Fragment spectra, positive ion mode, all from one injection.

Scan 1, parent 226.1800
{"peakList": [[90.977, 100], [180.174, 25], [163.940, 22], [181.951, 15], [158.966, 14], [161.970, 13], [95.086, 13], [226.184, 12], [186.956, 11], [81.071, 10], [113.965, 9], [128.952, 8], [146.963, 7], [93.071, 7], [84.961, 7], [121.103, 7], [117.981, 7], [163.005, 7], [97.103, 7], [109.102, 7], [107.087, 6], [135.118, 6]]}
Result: Composition C13H24NO2+; not identified further. This scan alone may not settle the call. Some main peaks are unassigned, so the spectrum may be mixed. Eluted at 286 s.

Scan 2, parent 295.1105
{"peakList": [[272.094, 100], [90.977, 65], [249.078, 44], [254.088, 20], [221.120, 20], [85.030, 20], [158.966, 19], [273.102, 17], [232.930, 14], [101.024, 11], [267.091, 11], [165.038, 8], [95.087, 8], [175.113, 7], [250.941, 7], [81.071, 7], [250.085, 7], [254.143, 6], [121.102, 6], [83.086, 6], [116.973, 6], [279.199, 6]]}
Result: By mass alone: 121.102 C9H13+, 83.086 C6H11+. No formula scored well. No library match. Eluted at 290 s.

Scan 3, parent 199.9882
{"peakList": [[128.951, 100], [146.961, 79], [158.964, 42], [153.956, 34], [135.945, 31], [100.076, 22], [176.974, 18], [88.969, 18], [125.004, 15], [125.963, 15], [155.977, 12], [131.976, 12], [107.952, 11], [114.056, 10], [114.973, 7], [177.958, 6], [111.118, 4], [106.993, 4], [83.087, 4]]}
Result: Likely inorganic or metal-containing ion. Eluted at 292 s.

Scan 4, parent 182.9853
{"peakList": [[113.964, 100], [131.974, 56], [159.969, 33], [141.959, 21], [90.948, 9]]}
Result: Likely inorganic or metal-containing ion. Eluted at 284 s.

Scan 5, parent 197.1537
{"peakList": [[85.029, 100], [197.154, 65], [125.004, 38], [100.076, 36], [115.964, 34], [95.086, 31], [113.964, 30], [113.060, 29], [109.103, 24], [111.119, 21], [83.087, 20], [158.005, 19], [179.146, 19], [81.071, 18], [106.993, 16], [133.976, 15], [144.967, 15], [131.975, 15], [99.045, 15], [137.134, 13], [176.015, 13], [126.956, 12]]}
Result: Composition C12H21O2+; not identified further. Eluted at 292 s.

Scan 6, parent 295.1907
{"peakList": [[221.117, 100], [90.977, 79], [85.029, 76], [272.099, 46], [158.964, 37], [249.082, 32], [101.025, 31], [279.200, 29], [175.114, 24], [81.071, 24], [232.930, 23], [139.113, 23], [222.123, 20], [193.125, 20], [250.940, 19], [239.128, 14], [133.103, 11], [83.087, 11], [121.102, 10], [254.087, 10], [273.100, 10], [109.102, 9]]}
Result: Composition C17H27O4+; not identified further. Eluted at 292 s.

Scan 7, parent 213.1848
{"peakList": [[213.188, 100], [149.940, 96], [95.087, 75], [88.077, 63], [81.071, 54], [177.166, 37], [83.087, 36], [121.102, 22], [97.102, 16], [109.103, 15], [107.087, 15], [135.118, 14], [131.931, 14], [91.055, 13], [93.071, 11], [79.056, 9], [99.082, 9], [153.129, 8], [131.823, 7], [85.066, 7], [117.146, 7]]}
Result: No formula scored well. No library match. Eluted at 291 s.

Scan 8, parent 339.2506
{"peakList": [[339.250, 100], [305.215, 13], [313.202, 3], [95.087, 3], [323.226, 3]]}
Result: Composition C18H36NaO4+; not identified further. This scan alone may not settle the call. Eluted at 283 s.

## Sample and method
Listed for the study as a whole: Homo sapiens, environmental samples
MS platform: Orbitrap (Q-Exactive)
Study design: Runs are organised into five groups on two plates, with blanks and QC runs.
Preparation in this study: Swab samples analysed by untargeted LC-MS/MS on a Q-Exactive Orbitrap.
Material: swab
MassIVE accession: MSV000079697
